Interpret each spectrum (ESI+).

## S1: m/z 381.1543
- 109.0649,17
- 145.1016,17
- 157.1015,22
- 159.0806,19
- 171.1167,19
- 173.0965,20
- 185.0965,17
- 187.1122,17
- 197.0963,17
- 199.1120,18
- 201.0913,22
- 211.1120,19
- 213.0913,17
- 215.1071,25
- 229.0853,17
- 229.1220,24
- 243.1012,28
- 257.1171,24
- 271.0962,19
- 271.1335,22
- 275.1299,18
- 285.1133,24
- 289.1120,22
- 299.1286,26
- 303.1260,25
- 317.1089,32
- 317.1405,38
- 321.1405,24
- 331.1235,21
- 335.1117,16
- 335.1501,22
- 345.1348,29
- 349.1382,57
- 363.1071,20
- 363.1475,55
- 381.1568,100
C19H25O8+; most likely C19H24O8 as [M+H]+. No structure assigned. (p = 0.90). Retention 4.6 min.
Peaks: m/z 109.0649 C7H9O+; m/z 157.1015 C12H13+; m/z 159.0806 C11H11O+; m/z 171.1167 C13H15+; m/z 173.0965 C12H13O+; m/z 185.0965 C13H13O+; m/z 187.1122 C13H15O+; m/z 197.0963 C14H13O+; m/z 199.1120 C14H15O+; m/z 201.0913 C13H13O2+; m/z 211.1120 C15H15O+; m/z 213.0913 C14H13O2+; m/z 215.1071 C14H15O2+; m/z 229.0853 C14H13O3+; m/z 229.1220 C15H17O2+; m/z 243.1012 C15H15O3+; m/z 257.1171 C16H17O3+; m/z 271.0962 C16H15O4+; m/z 271.1335 C17H19O3+; m/z 285.1133 C17H17O4+; m/z 299.1286 C18H19O4+; m/z 335.1117 C17H19O7+; m/z 335.1501 C18H23O6+; m/z 345.1348 C19H21O6+; m/z 381.1568 C19H25O8+ (precursor)

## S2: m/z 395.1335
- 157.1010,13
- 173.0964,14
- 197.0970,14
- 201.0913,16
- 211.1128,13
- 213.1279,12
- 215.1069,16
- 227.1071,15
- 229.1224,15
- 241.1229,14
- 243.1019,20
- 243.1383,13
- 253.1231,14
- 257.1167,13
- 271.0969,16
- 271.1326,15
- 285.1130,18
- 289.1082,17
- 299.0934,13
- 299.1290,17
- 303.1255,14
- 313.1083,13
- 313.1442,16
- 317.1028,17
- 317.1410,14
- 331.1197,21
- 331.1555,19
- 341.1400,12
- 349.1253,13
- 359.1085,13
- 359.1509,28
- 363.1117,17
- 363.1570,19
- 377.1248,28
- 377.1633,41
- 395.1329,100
C19H23O9+; most likely C19H22O9 as [M+H]+. No structure assigned. (p = 0.90). Retention 4.6 min.
Peaks: m/z 157.1010 C12H13+; m/z 173.0964 C12H13O+; m/z 197.0970 C14H13O+; m/z 201.0913 C13H13O2+; m/z 211.1128 C15H15O+; m/z 213.1279 C15H17O+; m/z 215.1069 C14H15O2+; m/z 227.1071 C15H15O2+; m/z 229.1224 C15H17O2+; m/z 241.1229 C16H17O2+; m/z 243.1019 C15H15O3+; m/z 243.1383 C16H19O2+; m/z 253.1231 C17H17O2+; m/z 257.1167 C16H17O3+; m/z 271.0969 C16H15O4+; m/z 271.1326 C17H19O3+; m/z 285.1130 C17H17O4+; m/z 289.1082 C16H17O5+; m/z 299.1290 C18H19O4+; m/z 313.1083 C18H17O5+; m/z 317.1028 C17H17O6+; m/z 377.1248 C19H21O8+; m/z 395.1329 C19H23O9+ (precursor)

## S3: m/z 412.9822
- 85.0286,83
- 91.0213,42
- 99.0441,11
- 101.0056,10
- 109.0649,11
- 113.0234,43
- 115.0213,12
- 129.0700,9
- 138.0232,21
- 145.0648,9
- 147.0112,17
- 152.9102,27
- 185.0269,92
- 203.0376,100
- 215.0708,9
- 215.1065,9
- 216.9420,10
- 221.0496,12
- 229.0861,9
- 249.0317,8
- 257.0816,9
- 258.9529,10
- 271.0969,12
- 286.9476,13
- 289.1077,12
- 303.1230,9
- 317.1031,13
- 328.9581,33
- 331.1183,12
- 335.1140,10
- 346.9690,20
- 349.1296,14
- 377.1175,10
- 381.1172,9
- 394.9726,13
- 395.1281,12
Reads as metal adduct ion. (p = 0.55). Retention 4.6 min.

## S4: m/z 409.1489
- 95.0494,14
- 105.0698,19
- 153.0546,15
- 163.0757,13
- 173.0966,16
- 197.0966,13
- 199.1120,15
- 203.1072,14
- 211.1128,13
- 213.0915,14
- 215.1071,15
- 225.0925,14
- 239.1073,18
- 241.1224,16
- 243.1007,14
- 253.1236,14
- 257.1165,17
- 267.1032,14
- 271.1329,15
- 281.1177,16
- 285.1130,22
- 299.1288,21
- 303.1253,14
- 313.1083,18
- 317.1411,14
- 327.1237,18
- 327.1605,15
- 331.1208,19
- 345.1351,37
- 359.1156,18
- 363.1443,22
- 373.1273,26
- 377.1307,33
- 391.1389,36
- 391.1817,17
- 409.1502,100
C20H25O9+; most likely C20H24O9 as [M+H]+. No structure assigned. (p = 0.90). Retention 4.6 min.
Peaks: m/z 95.0494 C6H7O+; m/z 105.0698 C8H9+; m/z 153.0546 C8H9O3+; m/z 163.0757 C10H11O2+; m/z 173.0966 C12H13O+; m/z 197.0966 C14H13O+; m/z 199.1120 C14H15O+; m/z 203.1072 C13H15O2+; m/z 211.1128 C15H15O+; m/z 213.0915 C14H13O2+; m/z 215.1071 C14H15O2+; m/z 239.1073 C16H15O2+; m/z 241.1224 C16H17O2+; m/z 257.1165 C16H17O3+; m/z 271.1329 C17H19O3+; m/z 281.1177 C18H17O3+; m/z 285.1130 C17H17O4+; m/z 299.1288 C18H19O4+; m/z 313.1083 C18H17O5+; m/z 327.1237 C19H19O5+; m/z 363.1443 C19H23O7+; m/z 373.1273 C20H21O7+; m/z 391.1389 C20H23O8+; m/z 409.1502 C20H25O9+ (precursor)

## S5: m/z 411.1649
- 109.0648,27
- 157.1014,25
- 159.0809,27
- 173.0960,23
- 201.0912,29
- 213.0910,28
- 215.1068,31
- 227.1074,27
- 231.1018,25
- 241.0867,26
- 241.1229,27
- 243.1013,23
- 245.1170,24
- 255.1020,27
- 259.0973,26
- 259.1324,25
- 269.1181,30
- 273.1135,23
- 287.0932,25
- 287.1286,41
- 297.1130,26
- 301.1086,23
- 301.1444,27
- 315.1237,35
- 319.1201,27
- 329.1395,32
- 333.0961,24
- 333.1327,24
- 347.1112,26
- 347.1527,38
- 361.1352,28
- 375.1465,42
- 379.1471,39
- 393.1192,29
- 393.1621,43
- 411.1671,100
C20H27O9+; most likely C20H26O9 as [M+H]+. No structure assigned. (p = 0.98). Retention 4.6 min.
Peaks: m/z 109.0648 C7H9O+; m/z 157.1014 C12H13+; m/z 159.0809 C11H11O+; m/z 173.0960 C12H13O+; m/z 201.0912 C13H13O2+; m/z 213.0910 C14H13O2+; m/z 215.1068 C14H15O2+; m/z 227.1074 C15H15O2+; m/z 231.1018 C14H15O3+; m/z 241.1229 C16H17O2+; m/z 243.1013 C15H15O3+; m/z 245.1170 C15H17O3+; m/z 259.0973 C15H15O4+; m/z 259.1324 C16H19O3+; m/z 269.1181 C17H17O3+; m/z 287.1286 C17H19O4+; m/z 297.1130 C18H17O4+; m/z 301.1444 C18H21O4+; m/z 315.1237 C18H19O5+; m/z 329.1395 C19H21O5+; m/z 333.0961 C17H17O7+; m/z 333.1327 C18H21O6+; m/z 411.1671 C20H27O9+ (precursor)

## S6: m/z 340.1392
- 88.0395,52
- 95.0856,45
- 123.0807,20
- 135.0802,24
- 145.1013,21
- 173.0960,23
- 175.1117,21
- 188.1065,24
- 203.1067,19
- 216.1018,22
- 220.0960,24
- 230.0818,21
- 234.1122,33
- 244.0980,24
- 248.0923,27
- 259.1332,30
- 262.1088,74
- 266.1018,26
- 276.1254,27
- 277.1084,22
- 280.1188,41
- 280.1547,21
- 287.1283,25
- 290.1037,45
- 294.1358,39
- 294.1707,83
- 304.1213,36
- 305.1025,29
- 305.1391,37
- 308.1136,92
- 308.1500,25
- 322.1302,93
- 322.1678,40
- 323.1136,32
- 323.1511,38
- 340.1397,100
C16H22NO7+; most likely C16H21NO7 as [M+H]+. No structure assigned. (p = 0.70). Retention 4.6 min.
Peaks: m/z 88.0395 C3H6NO2+; m/z 95.0856 C7H11+; m/z 123.0807 C8H11O+; m/z 135.0802 C9H11O+; m/z 173.0960 C12H13O+; m/z 175.1117 C12H15O+; m/z 188.1065 C12H14NO+; m/z 203.1067 C13H15O2+; m/z 216.1018 C13H14NO2+; m/z 230.0818 C13H12NO3+; m/z 234.1122 C13H16NO3+; m/z 244.0980 C14H14NO3+; m/z 248.0923 C13H14NO4+; m/z 266.1018 C13H16NO5+; m/z 280.1188 C14H18NO5+; m/z 305.1025 C16H17O6+; m/z 308.1136 C15H18NO6+; m/z 323.1136 C16H19O7+; m/z 340.1397 C16H22NO7+ (precursor)

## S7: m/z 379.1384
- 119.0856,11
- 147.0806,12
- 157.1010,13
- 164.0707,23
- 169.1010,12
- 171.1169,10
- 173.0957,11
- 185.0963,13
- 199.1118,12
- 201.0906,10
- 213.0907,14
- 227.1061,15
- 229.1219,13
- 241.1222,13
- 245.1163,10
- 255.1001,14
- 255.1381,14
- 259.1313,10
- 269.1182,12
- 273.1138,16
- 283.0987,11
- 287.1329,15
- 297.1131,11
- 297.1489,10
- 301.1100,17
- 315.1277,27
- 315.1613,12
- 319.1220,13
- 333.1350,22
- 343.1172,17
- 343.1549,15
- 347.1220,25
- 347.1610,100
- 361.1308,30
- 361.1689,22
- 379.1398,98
Ion formula C19H23O8+; adduct and structure open. A better scan would help confirm this. Retention 4.6 min.

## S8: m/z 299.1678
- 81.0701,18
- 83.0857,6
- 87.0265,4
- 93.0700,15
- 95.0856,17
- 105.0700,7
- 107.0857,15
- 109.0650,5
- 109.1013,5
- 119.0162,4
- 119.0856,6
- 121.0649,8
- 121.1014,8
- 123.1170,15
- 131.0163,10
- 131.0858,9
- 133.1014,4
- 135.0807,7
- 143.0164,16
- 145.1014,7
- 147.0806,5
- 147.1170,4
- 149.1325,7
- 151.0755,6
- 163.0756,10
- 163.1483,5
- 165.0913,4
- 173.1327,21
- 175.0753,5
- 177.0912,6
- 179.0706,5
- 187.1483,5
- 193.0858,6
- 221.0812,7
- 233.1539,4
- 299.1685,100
Tentative composition C16H27O3S+. A better scan would help confirm this. (p = 0.74). Retention 4.6 min.
Peaks: m/z 81.0701 C6H9+; m/z 83.0857 C6H11+; m/z 87.0265 C4H7S+; m/z 93.0700 C7H9+; m/z 95.0856 C7H11+; m/z 105.0700 C8H9+; m/z 107.0857 C8H11+; m/z 109.0650 C7H9O+; m/z 109.1013 C8H13+; m/z 119.0162 C4H7O2S+; m/z 119.0856 C9H11+; m/z 121.0649 C8H9O+; m/z 121.1014 C9H13+; m/z 123.1170 C9H15+; m/z 131.0163 C5H7O2S+; m/z 131.0858 C10H11+; m/z 133.1014 C10H13+; m/z 135.0807 C9H11O+; m/z 143.0164 C6H7O2S+; m/z 147.0806 C10H11O+; m/z 147.1170 C11H15+; m/z 149.1325 C11H17+; m/z 151.0755 C9H11O2+; m/z 163.0756 C10H11O2+; m/z 163.1483 C12H19+; m/z 165.0913 C10H13O2+; m/z 173.1327 C13H17+; m/z 177.0912 C11H13O2+; m/z 179.0706 C10H11O3+; m/z 187.1483 C14H19+; m/z 193.0858 C11H13O3+; m/z 233.1539 C15H21O2+; m/z 299.1685 C16H27O3S+ (precursor)

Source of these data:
Source given for the study: environmental samples
Mass spectrometer: Q Exactive
Study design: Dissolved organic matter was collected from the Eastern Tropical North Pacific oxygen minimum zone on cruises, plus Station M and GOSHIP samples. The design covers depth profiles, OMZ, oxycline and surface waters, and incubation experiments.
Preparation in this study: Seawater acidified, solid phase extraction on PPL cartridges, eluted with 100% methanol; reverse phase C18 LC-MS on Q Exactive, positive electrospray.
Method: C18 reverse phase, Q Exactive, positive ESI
Setting: Station M
Extract: solid phase extraction (PPL), methanol
Material: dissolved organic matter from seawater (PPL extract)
Data set: Lab ETNP 2017 and 2018
Keywords: DOM, marine metabolomes
Accession: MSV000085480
